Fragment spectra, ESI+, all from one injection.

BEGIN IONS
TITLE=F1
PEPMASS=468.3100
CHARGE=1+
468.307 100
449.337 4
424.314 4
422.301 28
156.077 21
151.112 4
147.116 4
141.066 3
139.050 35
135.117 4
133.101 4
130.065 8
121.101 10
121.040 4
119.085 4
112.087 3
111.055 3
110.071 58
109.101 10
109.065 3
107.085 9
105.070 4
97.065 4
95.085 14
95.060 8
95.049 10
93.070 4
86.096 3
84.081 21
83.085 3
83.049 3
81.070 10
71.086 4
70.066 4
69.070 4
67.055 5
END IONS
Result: Low-mass fragments fit 156.077 C6H10N3O2+, 151.112 C10H15O+, 147.116 C11H15+, 141.066 C6H9N2O2+, 139.050 C6H7N2O2+, 135.117 C10H15+, 133.101 C10H13+, 130.065 C9H8N+, 121.101 C9H13+, 119.085 C9H11+, 112.087 C5H10N3+, 110.071 C5H8N3+, 109.101 C8H13+, 107.085 C8H11+, 105.070 C8H9+, 97.065 C6H9O+, 95.085 C7H11+, 95.060 C5H7N2+, 95.049 C6H7O+, 93.070 C7H9+, 84.081 C5H10N+, 83.085 C6H11+, 83.049 C5H7O+, 81.070 C6H9+, 71.086 C5H11+, 70.066 C4H8N+, 69.070 C5H9+, 67.055 C5H7+. No formula scored well. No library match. Eluted at 244 s.

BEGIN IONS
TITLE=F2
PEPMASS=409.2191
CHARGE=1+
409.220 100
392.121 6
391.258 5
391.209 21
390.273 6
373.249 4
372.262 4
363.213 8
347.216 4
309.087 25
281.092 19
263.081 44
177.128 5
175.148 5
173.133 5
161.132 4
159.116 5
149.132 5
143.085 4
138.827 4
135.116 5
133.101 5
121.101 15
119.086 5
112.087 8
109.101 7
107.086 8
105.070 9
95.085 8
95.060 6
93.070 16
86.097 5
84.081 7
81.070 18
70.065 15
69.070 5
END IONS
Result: Neutral losses: H2O to 391.209, CH2O2 to 363.213. Low-mass fragments fit 161.132 C12H17+, 159.116 C12H15+, 149.132 C11H17+, 143.085 C11H11+, 135.116 C10H15+, 133.101 C10H13+, 121.101 C9H13+, 119.086 C9H11+, 112.087 C5H10N3+, 109.101 C8H13+, 107.086 C8H11+, 105.070 C8H9+, 95.085 C7H11+, 95.060 C5H7N2+, 93.070 C7H9+, 86.097 C5H12N+, 84.081 C5H10N+, 81.070 C6H9+, 70.065 C4H8N+, 69.070 C5H9+. No formula scored well. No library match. Eluted at 245 s.

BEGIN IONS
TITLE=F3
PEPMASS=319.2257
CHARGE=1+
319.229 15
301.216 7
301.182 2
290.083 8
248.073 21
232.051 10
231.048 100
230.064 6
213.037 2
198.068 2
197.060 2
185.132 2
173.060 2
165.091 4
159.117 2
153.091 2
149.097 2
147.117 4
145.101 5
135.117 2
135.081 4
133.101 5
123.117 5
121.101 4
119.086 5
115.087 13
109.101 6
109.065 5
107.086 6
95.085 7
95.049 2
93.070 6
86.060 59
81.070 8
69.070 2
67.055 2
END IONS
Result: Best ion formula, uncertain: C20H31O3+. Some main peaks are unassigned, so the spectrum may be mixed. Eluted at 245 s.

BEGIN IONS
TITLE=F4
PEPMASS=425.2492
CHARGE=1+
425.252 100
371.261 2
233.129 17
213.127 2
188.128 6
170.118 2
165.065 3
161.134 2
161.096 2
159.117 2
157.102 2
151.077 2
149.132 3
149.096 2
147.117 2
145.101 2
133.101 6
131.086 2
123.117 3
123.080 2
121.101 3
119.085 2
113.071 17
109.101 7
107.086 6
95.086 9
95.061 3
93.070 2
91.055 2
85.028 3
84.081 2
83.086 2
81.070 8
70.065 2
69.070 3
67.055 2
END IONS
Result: Low-mass fragments fit 170.118 C9H16NO2+, 159.117 C12H15+, 157.102 C12H13+, 149.132 C11H17+, 149.096 C10H13O+, 147.117 C11H15+, 145.101 C11H13+, 133.101 C10H13+, 131.086 C10H11+, 123.117 C9H15+, 123.080 C8H11O+, 121.101 C9H13+, 119.085 C9H11+, 113.071 C5H9N2O+, 109.101 C8H13+, 107.086 C8H11+, 95.086 C7H11+, 95.061 C5H7N2+, 93.070 C7H9+, 91.055 C7H7+, 85.028 C4H5O2+, 84.081 C5H10N+, 83.086 C6H11+, 81.070 C6H9+, 70.065 C4H8N+, 69.070 C5H9+, 67.055 C5H7+. Formula candidates: C18H37N2O9+ (score 0.29, explains 100%). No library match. Eluted at 246 s.

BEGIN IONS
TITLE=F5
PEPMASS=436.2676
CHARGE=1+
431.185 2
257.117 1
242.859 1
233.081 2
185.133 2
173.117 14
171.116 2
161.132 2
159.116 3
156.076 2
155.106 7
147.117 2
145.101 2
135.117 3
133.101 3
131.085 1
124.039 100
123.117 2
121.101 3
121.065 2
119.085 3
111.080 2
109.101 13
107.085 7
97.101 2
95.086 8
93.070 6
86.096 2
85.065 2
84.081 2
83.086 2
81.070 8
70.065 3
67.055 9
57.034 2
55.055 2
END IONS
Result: Low-mass fragments fit 173.117 C9H17O3+, 155.106 C9H15O2+, 124.039 C6H6NO2+, 109.101 C8H13+, 107.085 C8H11+, 95.086 C7H11+, 93.070 C7H9+, 81.070 C6H9+, 67.055 C5H7+. Formula candidates: C24H38NO6+ (score 0.47, explains 100%). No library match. Eluted at 246 s.

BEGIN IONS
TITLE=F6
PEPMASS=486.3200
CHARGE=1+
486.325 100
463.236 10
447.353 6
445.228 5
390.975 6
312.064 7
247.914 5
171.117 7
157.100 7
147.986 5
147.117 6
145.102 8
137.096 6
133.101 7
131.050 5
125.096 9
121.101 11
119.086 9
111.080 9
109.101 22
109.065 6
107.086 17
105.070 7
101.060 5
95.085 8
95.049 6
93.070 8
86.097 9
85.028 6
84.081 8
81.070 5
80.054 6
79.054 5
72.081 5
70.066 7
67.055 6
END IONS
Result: Formula candidates: C29H44NO5+ (score 0.62, explains 86%). Assuming C29H44NO5+: peaks explained: 171.117 C13H15+, 157.100 C12H13+, 147.117 C11H15+, 145.102 C11H13+, 137.096 C9H13O+, 133.101 C10H13+, 131.050 C9H7O+, 125.096 C8H13O+, 121.101 C9H13+, 119.086 C9H11+, 111.080 C7H11O+, 109.101 C8H13+, 109.065 C7H9O+, 107.086 C8H11+, 105.070 C8H9+, 101.060 C5H9O2+, 95.085 C7H11+, 95.049 C6H7O+, 93.070 C7H9+, 86.097 C5H12N+, 85.028 C4H5O2+, 84.081 C5H10N+, 81.070 C6H9+, 79.054 C6H7+, 72.081 C4H10N+, 70.066 C4H8N+, 67.055 C5H7+. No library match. Eluted at 248 s.

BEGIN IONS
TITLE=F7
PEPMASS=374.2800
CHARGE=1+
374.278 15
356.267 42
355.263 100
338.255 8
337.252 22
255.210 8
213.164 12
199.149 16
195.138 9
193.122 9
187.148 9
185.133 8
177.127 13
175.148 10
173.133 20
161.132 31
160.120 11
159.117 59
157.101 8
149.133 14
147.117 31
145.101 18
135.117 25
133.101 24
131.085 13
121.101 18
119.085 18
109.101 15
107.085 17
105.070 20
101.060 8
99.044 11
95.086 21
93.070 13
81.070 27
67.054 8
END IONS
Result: Low-mass fragments fit 173.133 C13H17+, 161.132 C12H17+, 159.117 C12H15+, 157.101 C12H13+, 149.133 C11H17+, 147.117 C11H15+, 145.101 C11H13+, 135.117 C10H15+, 133.101 C10H13+, 131.085 C10H11+, 121.101 C9H13+, 119.085 C9H11+, 109.101 C8H13+, 107.085 C8H11+, 105.070 C8H9+, 101.060 C5H9O2+, 99.044 C5H7O2+, 95.086 C7H11+, 93.070 C7H9+, 81.070 C6H9+, 67.054 C5H7+. No formula scored well. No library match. Eluted at 248 s.

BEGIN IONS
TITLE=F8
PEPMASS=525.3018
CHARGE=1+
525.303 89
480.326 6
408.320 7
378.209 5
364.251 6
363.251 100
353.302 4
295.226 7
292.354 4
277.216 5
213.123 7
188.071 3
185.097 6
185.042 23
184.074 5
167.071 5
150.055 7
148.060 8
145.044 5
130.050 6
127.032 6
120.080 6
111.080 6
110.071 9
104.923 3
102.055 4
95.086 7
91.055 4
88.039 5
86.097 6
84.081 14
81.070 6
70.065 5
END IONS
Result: Neutral losses: C6H10O5 to 363.251. Low-mass fragments fit 148.060 C5H10NO4+, 130.050 C5H8NO3+, 120.080 C8H10N+, 111.080 C7H11O+, 110.071 C5H8N3+, 95.086 C7H11+, 86.097 C5H12N+, 84.081 C5H10N+, 81.070 C6H9+. No formula scored well. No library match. Eluted at 249 s.

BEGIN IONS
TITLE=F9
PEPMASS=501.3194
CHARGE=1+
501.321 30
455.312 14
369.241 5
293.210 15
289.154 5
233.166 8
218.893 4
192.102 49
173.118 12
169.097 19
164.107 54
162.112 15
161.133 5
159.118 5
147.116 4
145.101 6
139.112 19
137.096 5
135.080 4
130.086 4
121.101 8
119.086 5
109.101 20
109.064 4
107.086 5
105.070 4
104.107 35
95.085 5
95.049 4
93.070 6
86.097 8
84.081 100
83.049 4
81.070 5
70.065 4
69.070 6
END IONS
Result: Low-mass fragments fit 173.118 C9H17O3+, 169.097 C8H13N2O2+, 164.107 C10H14NO+, 162.112 C7H16NO3+, 145.101 C11H13+, 139.112 C9H15O+, 137.096 C9H13O+, 121.101 C9H13+, 109.101 C8H13+, 107.086 C8H11+, 104.107 C5H14NO+, 95.085 C7H11+, 93.070 C7H9+, 86.097 C5H12N+, 84.081 C5H10N+, 81.070 C6H9+, 69.070 C5H9+. No formula scored well. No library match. Eluted at 250 s.

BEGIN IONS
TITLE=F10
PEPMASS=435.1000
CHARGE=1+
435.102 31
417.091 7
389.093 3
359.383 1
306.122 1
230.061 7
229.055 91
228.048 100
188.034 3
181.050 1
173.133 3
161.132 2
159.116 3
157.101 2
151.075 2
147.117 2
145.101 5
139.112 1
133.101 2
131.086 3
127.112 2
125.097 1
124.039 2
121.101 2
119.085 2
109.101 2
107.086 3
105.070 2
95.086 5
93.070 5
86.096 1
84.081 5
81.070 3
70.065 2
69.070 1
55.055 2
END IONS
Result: Formula candidates: C23H19N2O5S+ (score 0.74, explains 94%). Top candidate: [M+H]+ of C23H18N2O5S. Assuming C23H19N2O5S+: peaks explained: 417.091 C23H17N2O4S+, 228.048 C13H10NOS+, 145.101 C11H13+, 95.086 C7H11+, 93.070 C7H9+, 84.081 C5H10N+. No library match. Eluted at 251 s.

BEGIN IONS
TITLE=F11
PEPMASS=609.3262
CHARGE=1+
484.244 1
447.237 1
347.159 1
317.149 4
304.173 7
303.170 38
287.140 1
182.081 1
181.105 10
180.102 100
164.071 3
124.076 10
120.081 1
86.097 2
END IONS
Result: Best ion formula, uncertain: C33H45N4O7+. Eluted at 251 s.
Annotated peaks: 124.076 C7H10NO+; 180.102 C10H14NO2+; 303.170 C17H23N2O3+

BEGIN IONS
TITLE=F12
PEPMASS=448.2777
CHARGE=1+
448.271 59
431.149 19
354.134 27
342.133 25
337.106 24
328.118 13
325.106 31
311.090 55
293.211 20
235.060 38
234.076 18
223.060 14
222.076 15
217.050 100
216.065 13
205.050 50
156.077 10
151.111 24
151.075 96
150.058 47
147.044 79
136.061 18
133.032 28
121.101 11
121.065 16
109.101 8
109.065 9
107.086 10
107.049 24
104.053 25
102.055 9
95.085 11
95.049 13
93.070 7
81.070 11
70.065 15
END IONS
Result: Low-mass fragments fit 156.077 C6H10N3O2+, 151.111 C10H15O+, 136.061 C5H6N5+, 121.101 C9H13+, 121.065 C8H9O+, 109.101 C8H13+, 109.065 C7H9O+, 107.086 C8H11+, 107.049 C7H7O+, 102.055 C4H8NO2+, 95.085 C7H11+, 95.049 C6H7O+, 93.070 C7H9+, 81.070 C6H9+, 70.065 C4H8N+. No formula scored well. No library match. Eluted at 251 s.

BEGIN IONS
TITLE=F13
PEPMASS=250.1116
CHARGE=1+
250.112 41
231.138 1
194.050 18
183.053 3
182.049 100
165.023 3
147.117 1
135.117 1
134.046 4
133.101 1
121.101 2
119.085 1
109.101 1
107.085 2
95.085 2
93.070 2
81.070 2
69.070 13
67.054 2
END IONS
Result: [M+H]+ of C11H15N5S; best candidate, uncertain: N-(3-methylbut-2-enyl)-2-methylsulfanyl-7H-purin-6-amine, CSc1nc(NCC=C(C)C)c2[nH]cnc2n1. Eluted at 252 s.
Annotated peaks: 69.070 C5H9+ (loss of C6H7N5S); 182.049 C6H8N5S+ (loss of C5H8); 194.050 C7H8N5S+ (loss of C4H8); 250.112 C11H16N5S+ precursor
Chance of each structure for C11H15N5S [M+H]+: N-(3-methylbut-2-enyl)-2-methylsulfanyl-7H-purin-6-amine, CSc1nc(NCC=C(C)C)c2[nH]cnc2n1 61%; other 39%

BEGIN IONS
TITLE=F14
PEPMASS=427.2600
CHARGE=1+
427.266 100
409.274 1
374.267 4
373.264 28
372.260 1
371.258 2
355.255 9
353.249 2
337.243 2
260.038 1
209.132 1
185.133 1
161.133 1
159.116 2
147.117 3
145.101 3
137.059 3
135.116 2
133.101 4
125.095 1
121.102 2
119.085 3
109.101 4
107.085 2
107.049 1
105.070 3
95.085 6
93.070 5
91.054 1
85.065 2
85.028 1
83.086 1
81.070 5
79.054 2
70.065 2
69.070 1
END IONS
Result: Low-mass fragments fit 159.116 C12H15+, 147.117 C11H15+, 145.101 C11H13+, 135.116 C10H15+, 133.101 C10H13+, 121.102 C9H13+, 119.085 C9H11+, 109.101 C8H13+, 107.085 C8H11+, 107.049 C7H7O+, 105.070 C8H9+, 95.085 C7H11+, 93.070 C7H9+, 85.065 C5H9O+, 81.070 C6H9+, 79.054 C6H7+, 70.065 C4H8N+, 69.070 C5H9+. No formula scored well. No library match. Eluted at 253 s.

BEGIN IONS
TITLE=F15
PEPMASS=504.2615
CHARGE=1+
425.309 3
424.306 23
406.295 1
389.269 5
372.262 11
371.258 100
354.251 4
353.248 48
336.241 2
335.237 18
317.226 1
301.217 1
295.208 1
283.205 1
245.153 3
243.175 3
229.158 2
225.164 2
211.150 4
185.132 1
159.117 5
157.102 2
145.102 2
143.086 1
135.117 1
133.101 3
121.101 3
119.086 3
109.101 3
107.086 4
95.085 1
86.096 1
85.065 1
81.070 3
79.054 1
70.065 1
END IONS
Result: Best ion formula, uncertain: C24H42NO8S+. Eluted at 253 s.

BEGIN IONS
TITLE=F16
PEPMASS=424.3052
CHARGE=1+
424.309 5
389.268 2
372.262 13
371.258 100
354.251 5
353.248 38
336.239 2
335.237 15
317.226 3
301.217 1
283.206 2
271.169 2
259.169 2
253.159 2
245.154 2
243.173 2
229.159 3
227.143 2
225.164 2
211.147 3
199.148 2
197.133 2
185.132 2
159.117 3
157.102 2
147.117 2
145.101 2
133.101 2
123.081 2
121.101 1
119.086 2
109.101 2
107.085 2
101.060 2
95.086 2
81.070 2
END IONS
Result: [M+NH4]+ of C24H38O5; probably 3-Dehydrocholic acid, CC(CCC(=O)O)C1CCC2C3C(O)CC4CC(=O)CCC4(C)C3CC(O)C12C or a near isomer. Eluted at 253 s.
Annotated peaks: 335.237 C24H31O+ (loss of H11NO4); 353.248 C24H33O2+ (loss of H9NO3); 371.258 C24H35O3+ (loss of 2 H2O + NH3); 424.309 C24H42NO5+ precursor
Chance of each structure for C24H38O5 [M+NH4]+: 3-Dehydrocholic acid, CC(CCC(=O)O)C1CCC2C3C(O)CC4CC(=O)CCC4(C)C3CC(O)C12C 39%; other 61%

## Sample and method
Sample origin: Homo sapiens
Acquired on: Q Exactive
Preparation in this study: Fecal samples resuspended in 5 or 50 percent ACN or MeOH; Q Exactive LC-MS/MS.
Study design: A practice dataset for characterizing human fecal extracts. Feces were resuspended in different solvents (acetonitrile or methanol) at two concentrations (5 and 50), with solvent controls, blank injections, washes and a standard mix.
Material: feces
Extract: 50% methanol
Title: Fecal characterization test dataset
